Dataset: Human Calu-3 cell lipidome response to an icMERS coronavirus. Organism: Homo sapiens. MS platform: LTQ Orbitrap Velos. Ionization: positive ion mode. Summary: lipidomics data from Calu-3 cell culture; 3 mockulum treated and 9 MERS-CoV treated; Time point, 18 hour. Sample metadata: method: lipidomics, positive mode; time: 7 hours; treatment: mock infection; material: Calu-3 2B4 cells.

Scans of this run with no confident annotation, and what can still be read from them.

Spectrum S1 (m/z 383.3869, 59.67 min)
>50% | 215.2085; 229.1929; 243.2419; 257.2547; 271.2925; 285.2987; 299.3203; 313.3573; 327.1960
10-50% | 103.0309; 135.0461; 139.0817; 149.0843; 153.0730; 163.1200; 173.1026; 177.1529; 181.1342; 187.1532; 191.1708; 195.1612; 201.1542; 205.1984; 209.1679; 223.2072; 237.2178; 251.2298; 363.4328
Best ion formula, uncertain: C25H51O2+. A better scan would help confirm this. Some main peaks are unassigned, so the spectrum may be mixed.

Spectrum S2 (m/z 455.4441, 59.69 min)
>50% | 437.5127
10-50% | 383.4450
Best ion formula, uncertain: C29H59O3+. A better scan would help confirm this. Some main peaks are unassigned, so the spectrum may be mixed.

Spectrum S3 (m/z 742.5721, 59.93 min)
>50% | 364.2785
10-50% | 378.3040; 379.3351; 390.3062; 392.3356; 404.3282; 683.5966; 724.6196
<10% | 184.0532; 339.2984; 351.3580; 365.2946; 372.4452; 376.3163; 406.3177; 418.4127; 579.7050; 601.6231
Best ion formula, uncertain: C42H81NO7P+.

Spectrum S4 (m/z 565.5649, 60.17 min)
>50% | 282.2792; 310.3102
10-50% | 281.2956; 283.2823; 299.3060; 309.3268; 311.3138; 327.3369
Likely N-[2-(hexadecanoylamino)ethyl]octadecanamide, CCCCCCCCCCCCCCCCCC(=O)NCCNC(=O)CCCCCCCCCCCCCCC or a close isomer (C36H72N2O2, [M+H]+). Class: Fatty Acyls.
Peak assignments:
327.3369: C20H43N2O+
310.3102: C20H40NO+
309.3268: C20H41N2+
299.3060: C18H39N2O+
282.2792: C18H36NO+
281.2956: C18H37N2+
Possible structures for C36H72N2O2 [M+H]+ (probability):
0.73 N-[2-(hexadecanoylamino)ethyl]octadecanamide, CCCCCCCCCCCCCCCCCC(=O)NCCNC(=O)CCCCCCCCCCCCCCC
0.27 other

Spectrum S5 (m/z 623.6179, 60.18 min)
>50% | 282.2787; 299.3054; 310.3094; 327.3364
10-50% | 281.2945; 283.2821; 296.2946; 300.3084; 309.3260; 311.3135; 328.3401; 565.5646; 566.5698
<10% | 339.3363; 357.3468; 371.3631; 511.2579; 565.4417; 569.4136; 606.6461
Best ion formula, uncertain: C38H79N4O2+. A better scan would help confirm this.
Peak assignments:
565.5646: C36H73N2O2+ loss of C2H6N2
371.3631: C22H47N2O2+
357.3468: C21H45N2O2+
327.3364: C20H43N2O+
310.3094: C20H40NO+
309.3260: C20H41N2+
299.3054: C18H39N2O+
296.2946: C19H38NO+
282.2787: C18H36NO+
281.2945: C18H37N2+
Possible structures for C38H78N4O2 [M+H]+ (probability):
0.27 CCCCCCCCCCCCCCCC(=O)NCCNCCNCCNC(=O)CCCCCCCCCCCCCCC
0.73 other

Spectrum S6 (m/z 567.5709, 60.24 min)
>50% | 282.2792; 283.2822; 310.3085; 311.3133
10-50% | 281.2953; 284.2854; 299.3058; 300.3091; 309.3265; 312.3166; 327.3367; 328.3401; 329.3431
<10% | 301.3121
Ion formula C36H73N2O2+; adduct and structure open. The selected precursor is its M+2 isotope peak.

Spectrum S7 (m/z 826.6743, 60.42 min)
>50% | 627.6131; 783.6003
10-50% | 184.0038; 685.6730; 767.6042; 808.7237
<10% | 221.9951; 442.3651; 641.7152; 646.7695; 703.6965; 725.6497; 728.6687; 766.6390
Best ion formula, uncertain: C48H92NO9+. A better scan would help confirm this.

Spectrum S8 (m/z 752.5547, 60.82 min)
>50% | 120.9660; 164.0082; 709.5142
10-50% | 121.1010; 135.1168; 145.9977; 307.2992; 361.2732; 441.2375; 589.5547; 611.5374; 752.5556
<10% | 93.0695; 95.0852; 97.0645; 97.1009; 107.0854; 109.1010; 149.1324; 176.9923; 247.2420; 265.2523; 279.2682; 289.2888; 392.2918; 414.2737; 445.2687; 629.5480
Neutral losses: C2H8NO4P to 611.5374. Low-mass fragments fit 149.1324 C11H17+, 135.1168 C10H15+, 121.1010 C9H13+, 109.1010 C8H13+, 97.1009 C7H13+, 97.0645 C6H9O+, 95.0852 C7H11+.

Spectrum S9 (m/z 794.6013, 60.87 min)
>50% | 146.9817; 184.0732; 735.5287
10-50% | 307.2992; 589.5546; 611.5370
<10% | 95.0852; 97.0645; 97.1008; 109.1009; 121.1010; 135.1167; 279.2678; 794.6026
A weak lead: PC O-36:2, C44H86NO7P, [M+Na]+.
Peak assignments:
794.6026: precursor
735.5287: C41H77NaO7P+ loss of C3H9N
307.2992: C21H39O+
279.2678: C19H35O+
146.9817: C2H5NaO4P+
135.1167: C10H15+
121.1010: C9H13+
95.0852: C7H11+

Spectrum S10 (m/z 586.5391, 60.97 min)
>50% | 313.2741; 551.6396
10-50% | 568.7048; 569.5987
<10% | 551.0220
Best ion formula, uncertain: C35H72NO5+.

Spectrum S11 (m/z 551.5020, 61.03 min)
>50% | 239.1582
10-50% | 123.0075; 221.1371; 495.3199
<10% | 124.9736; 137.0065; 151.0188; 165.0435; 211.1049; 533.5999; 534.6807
Best ion formula, uncertain: C35H67O4+. A better scan would help confirm this. Some main peaks are unassigned, so the spectrum may be mixed.

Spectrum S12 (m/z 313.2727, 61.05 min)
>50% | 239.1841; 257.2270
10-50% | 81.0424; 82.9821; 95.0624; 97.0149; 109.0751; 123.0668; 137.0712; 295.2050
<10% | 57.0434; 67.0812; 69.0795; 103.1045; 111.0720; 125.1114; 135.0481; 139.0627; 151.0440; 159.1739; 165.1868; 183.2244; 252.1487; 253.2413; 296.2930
Best ion formula, uncertain: C19H37O3+. Some main peaks are unassigned, so the spectrum may be mixed.

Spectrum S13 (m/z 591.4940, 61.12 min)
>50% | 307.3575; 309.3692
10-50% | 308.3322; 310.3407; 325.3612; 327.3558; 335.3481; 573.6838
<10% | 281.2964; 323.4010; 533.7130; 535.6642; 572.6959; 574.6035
Ion formula C35H68NaO5+; adduct and structure open. A better scan would help confirm this. Some main peaks are unassigned, so the spectrum may be mixed.

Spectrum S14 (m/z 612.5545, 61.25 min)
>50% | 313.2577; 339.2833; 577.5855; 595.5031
Best ion formula, uncertain: C37H74NO5+. Some main peaks are unassigned, so the spectrum may be mixed.

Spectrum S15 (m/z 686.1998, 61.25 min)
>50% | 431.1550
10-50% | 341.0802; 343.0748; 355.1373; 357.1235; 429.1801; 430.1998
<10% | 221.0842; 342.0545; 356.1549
Likely siloxane background ion. A better scan would help confirm this.

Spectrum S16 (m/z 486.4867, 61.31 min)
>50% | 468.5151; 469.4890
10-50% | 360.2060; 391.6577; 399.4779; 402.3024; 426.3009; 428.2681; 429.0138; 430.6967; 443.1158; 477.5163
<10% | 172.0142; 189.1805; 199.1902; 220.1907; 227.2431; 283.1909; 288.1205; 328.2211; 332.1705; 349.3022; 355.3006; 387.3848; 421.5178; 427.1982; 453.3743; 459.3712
Best ion formula, uncertain: C30H64NO3+.

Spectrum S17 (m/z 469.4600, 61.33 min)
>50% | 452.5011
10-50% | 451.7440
Best ion formula, uncertain: C30H61O3+. A better scan would help confirm this. Some main peaks are unassigned, so the spectrum may be mixed.

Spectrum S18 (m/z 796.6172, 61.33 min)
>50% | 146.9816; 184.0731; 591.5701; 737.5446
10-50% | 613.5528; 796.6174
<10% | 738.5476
Best ion formula, uncertain: C44H88NNaO7P+. Class: Glycerophospholipids.
Peak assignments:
796.6174: precursor
737.5446: C41H79NaO7P+ loss of C3H9N
146.9816: C2H5NaO4P+

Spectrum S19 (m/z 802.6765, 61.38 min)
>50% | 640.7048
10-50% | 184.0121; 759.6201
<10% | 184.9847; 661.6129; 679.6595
Best ion formula, uncertain: C46H92NO9+. A better scan would help confirm this.
